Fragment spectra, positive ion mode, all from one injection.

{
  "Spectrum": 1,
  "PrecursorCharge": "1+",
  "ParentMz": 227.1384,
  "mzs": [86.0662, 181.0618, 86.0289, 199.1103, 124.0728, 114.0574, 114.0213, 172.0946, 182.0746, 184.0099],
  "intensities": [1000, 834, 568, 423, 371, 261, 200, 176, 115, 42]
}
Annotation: Tentative composition C11H19N2O3+. This scan alone may not settle the call. tR 62 s.

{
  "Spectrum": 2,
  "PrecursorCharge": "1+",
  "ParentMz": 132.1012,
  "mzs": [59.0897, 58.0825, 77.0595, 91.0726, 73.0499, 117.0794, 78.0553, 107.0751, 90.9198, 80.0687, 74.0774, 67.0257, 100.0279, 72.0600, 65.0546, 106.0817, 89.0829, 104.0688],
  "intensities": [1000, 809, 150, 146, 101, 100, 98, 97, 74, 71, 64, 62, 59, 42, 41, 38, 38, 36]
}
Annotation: Tentative composition C6H14NO2+. Much of the strong signal is not assigned to this ion. tR 51 s.

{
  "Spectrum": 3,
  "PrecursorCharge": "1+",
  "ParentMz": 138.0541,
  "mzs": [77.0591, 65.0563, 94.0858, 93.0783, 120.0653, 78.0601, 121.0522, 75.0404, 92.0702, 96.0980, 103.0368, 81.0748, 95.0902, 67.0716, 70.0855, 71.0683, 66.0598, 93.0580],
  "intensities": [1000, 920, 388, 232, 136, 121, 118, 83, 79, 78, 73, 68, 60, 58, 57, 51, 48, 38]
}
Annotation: Tentative composition C7H8NO2+. This scan alone may not settle the call. Much of the strong signal is not assigned to this ion. tR 53 s.

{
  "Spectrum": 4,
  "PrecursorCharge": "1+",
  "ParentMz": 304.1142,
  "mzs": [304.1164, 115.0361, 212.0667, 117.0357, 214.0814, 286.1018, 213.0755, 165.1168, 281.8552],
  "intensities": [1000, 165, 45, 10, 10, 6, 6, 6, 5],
  "assignment": ["C14H19NNaO5+ (precursor)", "C3H8NaO3+", "C11H11NNaO2+ (loss of C3H8O3)", "", "C11H13NNaO2+ (loss of C3H6O3)", "", "", "", ""]
}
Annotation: Tentative composition C14H19NNaO5+. This scan alone may not settle the call. tR 56 s.

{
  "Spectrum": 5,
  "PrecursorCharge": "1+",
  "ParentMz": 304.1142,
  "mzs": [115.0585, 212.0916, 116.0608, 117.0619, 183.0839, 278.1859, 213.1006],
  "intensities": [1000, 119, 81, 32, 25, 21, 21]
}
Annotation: Tentative composition C14H19NNaO5+. This scan alone may not settle the call. Much of the strong signal is not assigned to this ion. tR 55 s.

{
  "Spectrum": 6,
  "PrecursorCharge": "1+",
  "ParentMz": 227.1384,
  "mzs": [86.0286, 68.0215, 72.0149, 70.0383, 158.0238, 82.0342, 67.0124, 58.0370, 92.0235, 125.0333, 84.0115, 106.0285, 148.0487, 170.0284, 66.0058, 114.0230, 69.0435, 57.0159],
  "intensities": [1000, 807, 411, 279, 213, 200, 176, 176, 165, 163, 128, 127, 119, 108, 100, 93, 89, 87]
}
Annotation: Tentative composition C11H19N2O3+. This scan alone may not settle the call. Much of the strong signal is not assigned to this ion. tR 62 s.

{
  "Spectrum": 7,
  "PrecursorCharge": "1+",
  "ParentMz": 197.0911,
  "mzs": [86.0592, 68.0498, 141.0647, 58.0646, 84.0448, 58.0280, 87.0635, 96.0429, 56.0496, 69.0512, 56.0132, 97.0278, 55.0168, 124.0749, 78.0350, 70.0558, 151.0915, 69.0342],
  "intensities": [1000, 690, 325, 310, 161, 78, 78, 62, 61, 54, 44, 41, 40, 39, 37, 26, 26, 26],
  "assignment": ["C4H8NO+", "C4H6N+", "C6H9N2O2+ (loss of C3H4O)", "C3H8N+", "C4H6NO+", "C2H4NO+", "", "C5H6NO+", "C3H6N+", "", "C2H2NO+", "C5H5O2+", "C3H3O+", "", "", "", "", ""]
}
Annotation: Likely formula C9H12N2O3 ([M+H]+, ion C9H13N2O3+). tR 48 s.
Chance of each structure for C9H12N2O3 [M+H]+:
C=CCN1C(=O)N2CCCC2(O)C1=O 0.04
C=CCN1C(=O)C2CC(O)CN2C1=O (in silico) 0.03
C=CC1NC(=O)C2CC(O)CN2C1=O (in silico) 0.03
O=C1C2CC(O)CN2C(=O)N1C1CC1 (in silico) 0.03
something else 0.87

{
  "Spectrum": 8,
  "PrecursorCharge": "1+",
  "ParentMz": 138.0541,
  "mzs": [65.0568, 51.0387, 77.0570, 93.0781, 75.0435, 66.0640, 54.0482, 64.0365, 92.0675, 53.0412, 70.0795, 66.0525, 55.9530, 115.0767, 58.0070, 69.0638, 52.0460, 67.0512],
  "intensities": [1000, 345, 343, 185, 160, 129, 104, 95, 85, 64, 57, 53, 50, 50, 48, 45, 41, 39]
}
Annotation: Tentative composition C7H8NO2+. Much of the strong signal is not assigned to this ion. tR 51 s.

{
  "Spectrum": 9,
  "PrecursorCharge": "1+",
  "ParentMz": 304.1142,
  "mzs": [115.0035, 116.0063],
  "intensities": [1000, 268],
  "assignment": ["C4H3O4+", ""]
}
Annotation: Tentative composition C14H19NNaO5+. This scan alone may not settle the call. tR 60 s.

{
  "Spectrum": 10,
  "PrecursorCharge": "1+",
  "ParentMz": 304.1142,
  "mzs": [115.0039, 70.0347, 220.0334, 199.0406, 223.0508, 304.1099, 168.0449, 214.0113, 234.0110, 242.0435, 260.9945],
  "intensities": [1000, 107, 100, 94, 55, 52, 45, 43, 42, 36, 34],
  "assignment": ["", "", "", "", "", "", "C11H6NO+", "", "", "", ""]
}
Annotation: Tentative composition C14H19NNaO5+. This scan alone may not settle the call. tR 60 s.

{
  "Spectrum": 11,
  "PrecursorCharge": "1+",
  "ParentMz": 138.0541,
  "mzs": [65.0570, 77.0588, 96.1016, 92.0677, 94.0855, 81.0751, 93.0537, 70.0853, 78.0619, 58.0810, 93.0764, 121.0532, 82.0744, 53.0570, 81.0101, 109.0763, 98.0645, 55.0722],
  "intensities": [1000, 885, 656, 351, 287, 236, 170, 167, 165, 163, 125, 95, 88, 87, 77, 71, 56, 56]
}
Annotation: The ion is C7H8NO2+. This scan alone may not settle the call. Much of the strong signal is not assigned to this ion. tR 55 s.

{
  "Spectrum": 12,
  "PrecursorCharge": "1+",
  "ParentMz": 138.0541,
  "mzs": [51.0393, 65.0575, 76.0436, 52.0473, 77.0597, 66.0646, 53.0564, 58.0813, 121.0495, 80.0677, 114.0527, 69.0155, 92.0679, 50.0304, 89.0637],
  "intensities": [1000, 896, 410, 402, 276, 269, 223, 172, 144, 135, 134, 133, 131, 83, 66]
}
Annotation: Tentative composition C7H8NO2+. This scan alone may not settle the call. Much of the strong signal is not assigned to this ion. tR 55 s.

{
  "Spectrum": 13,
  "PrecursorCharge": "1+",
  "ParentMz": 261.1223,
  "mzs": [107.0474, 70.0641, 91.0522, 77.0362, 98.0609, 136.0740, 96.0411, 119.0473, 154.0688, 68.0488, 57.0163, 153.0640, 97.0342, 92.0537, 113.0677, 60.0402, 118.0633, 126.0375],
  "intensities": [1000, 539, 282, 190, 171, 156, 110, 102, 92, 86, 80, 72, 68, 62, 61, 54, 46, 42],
  "assignment": ["C7H7O+", "C4H8N+", "", "", "C5H8NO+", "C8H10NO+", "", "C8H7O+", "", "C4H6N+", "", "C7H9N2O2+", "", "", "", "", "C8H8N+", ""]
}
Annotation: [M+H]+ of C14H16N2O3; probably cyclo(tyrosyl-prolyl), O=C1NC(Cc2ccc(O)cc2)C(=O)N2CCCC12 or a near isomer. Likely class: Carboxylic acids and derivatives. tR 58 s.
Chance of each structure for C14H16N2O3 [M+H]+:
cyclo(tyrosyl-prolyl), O=C1NC(Cc2ccc(O)cc2)C(=O)N2CCCC12 0.86
something else 0.14

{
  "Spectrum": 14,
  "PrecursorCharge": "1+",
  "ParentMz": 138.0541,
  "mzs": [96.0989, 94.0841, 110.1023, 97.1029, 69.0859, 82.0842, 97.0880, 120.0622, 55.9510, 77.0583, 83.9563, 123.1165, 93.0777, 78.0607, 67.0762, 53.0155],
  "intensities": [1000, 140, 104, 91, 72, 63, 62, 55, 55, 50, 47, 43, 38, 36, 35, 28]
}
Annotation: Tentative composition C7H8NO2+. This scan alone may not settle the call. tR 55 s.

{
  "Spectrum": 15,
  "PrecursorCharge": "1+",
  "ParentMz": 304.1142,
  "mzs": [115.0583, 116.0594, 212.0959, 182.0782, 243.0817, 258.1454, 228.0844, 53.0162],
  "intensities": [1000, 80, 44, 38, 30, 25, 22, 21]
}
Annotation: Tentative composition C14H19NNaO5+. This scan alone may not settle the call. Much of the strong signal is not assigned to this ion. tR 53 s.

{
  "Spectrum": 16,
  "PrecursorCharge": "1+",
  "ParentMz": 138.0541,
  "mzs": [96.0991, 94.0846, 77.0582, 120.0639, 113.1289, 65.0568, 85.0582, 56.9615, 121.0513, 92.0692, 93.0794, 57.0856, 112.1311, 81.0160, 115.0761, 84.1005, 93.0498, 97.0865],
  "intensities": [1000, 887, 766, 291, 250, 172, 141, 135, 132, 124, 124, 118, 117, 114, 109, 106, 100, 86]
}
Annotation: Tentative composition C7H8NO2+. This scan alone may not settle the call. tR 53 s.

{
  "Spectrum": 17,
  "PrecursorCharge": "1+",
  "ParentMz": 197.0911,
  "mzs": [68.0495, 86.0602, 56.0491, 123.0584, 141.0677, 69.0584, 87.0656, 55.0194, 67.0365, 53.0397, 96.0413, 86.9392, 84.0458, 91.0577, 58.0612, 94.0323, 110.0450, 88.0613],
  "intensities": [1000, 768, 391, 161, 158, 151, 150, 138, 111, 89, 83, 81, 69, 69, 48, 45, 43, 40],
  "assignment": ["C4H6N+", "C4H8NO+", "C3H6N+", "", "", "", "", "", "", "C4H5+", "", "", "", "", "", "", "", ""]
}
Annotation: The ion is C9H13N2O3+. This scan alone may not settle the call. tR 50 s.
Chance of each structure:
CC=C1NC(=O)C2CC(O)CN2C1=O as [M+H]+ (in silico) 0.10
O=C1NC(CCO)C(=O)N2CC(O)CC12 as [M+H-H2O]+ 0.05
something else 0.85

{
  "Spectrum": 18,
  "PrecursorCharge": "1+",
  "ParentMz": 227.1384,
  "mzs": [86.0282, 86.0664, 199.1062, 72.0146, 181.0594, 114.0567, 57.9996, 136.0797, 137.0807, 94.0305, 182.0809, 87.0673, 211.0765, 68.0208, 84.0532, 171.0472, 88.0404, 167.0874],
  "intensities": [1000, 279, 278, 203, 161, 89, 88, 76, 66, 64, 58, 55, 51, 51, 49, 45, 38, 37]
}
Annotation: The ion is C11H19N2O3+. This scan alone may not settle the call. Much of the strong signal is not assigned to this ion. tR 62 s.

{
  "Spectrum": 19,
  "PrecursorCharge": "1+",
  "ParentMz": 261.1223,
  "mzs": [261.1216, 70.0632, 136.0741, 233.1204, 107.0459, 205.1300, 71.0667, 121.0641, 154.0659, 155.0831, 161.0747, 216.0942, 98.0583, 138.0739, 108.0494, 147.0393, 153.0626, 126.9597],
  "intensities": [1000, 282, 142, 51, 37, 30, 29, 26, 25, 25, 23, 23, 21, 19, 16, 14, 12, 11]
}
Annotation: The ion is C14H17N2O3+. This scan alone may not settle the call. tR 58 s.

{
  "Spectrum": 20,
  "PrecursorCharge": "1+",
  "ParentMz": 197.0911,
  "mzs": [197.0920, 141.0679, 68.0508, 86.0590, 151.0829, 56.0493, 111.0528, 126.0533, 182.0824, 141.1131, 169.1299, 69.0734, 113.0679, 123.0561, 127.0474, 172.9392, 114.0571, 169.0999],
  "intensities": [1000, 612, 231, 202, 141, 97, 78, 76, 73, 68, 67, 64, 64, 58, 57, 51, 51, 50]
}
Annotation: The ion is C9H13N2O3+. This scan alone may not settle the call. tR 49 s.

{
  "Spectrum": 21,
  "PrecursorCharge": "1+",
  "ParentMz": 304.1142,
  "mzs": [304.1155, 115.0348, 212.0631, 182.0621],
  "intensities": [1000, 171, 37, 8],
  "assignment": ["C14H19NNaO5+ (precursor)", "C3H8NaO3+", "", ""]
}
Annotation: Tentative composition C14H19NNaO5+. tR 59 s.

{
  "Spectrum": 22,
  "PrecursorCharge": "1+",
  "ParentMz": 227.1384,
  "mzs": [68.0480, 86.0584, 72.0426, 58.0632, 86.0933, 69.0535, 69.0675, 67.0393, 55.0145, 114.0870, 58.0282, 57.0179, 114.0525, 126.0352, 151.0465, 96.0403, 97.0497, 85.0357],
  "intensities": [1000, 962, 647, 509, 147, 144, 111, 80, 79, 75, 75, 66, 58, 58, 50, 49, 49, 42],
  "assignment": ["C4H6N+", "C4H8NO+", "C3H6NO+", "", "", "", "", "", "", "", "C2H4NO+", "", "", "", "", "", "", ""]
}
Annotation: Likely formula C11H18N2O3 ([M+H]+, ion C11H19N2O3+). This scan alone may not settle the call. tR 58 s.
Chance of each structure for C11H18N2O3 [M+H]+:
CCC(C)C1NC(=O)C2C(O)CCN2C1=O 0.07
cyclo(L-Leu-L-4-Hyp), CC(C)CC1NC(=O)C2CC(O)CN2C1=O 0.06
CC(C)CC1NC(=O)C2C(O)CCN2C1=O 0.05
something else 0.82

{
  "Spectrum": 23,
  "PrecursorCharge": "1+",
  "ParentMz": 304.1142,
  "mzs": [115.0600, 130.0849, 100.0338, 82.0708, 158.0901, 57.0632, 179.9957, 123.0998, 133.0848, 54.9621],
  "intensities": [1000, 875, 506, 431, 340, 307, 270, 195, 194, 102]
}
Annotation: Tentative composition C14H19NNaO5+. This scan alone may not settle the call. tR 55 s.

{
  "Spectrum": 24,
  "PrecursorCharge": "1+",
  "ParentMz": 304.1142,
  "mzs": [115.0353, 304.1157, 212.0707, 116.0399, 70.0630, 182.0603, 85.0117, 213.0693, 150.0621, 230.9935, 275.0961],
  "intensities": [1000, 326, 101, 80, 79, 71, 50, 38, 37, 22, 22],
  "assignment": ["C3H8NaO3+", "C14H19NNaO5+ (precursor)", "C13H10NO2+ (loss of CH9NaO3)", "", "", "C12H8NO+", "", "", "", "", ""]
}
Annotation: Tentative composition C14H19NNaO5+. This scan alone may not settle the call. tR 59 s.

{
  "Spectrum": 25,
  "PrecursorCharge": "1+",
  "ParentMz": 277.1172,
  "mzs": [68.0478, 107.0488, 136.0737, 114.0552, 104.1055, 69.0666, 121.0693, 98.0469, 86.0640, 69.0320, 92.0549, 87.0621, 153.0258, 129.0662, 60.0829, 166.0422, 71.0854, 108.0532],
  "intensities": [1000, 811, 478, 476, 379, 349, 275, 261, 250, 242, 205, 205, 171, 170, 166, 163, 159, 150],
  "assignment": ["C4H6N+", "C7H7O+", "C8H10NO+", "C5H8NO2+", "", "", "", "", "", "C4H5O+", "", "", "", "C5H9N2O2+", "", "", "C5H11+", ""]
}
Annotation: Likely formula C14H16N2O4 ([M+H]+, ion C14H17N2O4+). tR 47 s.
Chance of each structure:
cyclo(3-Hydroxy-Pro-Tyr), O=C1NC(Cc2ccc(O)cc2)C(=O)N2CC(O)CC12 as [M+H]+ 0.13
YHP dipeptide, NC(Cc1ccc(O)cc1)C(=O)N1CC(O)CC1C(=O)O as [M+H-H2O]+ 0.03
something else 0.84

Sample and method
Organism: Antarctic bacteria
Instrument: Agilent QTOF
Preparation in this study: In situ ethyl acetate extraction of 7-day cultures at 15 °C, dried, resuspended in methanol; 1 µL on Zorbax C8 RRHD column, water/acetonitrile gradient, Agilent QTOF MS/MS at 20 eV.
Treatment: sodium nitroprusside (SNP)
Medium: CGA
Dataset: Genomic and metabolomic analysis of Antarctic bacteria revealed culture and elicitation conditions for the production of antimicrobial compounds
Tags: Metabolome, Antarctic, Bacteria
